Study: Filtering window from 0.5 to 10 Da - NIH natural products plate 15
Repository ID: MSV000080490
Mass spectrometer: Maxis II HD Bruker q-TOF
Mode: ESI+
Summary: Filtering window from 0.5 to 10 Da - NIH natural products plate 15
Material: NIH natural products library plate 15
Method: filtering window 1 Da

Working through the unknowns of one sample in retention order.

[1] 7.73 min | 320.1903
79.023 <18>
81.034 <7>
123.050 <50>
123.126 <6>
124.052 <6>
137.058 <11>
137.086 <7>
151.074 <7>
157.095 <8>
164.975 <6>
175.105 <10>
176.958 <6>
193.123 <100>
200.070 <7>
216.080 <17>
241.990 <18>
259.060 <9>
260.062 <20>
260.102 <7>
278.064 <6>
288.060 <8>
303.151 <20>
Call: Best ion formula, uncertain: C18H26NO4+. This scan alone may not settle the call. Some main peaks are unassigned, so the spectrum may be mixed.

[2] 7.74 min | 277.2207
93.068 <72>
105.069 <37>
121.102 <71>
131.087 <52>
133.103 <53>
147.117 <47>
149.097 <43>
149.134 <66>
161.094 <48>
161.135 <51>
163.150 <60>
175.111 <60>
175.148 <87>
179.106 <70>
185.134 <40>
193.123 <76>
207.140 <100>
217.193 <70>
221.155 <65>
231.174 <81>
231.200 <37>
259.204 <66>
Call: No confident formula. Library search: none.

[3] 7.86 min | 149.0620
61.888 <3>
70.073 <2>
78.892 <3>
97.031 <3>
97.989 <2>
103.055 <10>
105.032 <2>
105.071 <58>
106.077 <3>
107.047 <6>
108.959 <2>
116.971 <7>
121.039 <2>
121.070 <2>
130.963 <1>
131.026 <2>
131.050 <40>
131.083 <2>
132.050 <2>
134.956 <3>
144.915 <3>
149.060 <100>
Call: Neutral losses: H2O to 131.050, CO2 to 105.071. Small ions: 105.071 C8H9+, 103.055 C8H7+. No confident formula. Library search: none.
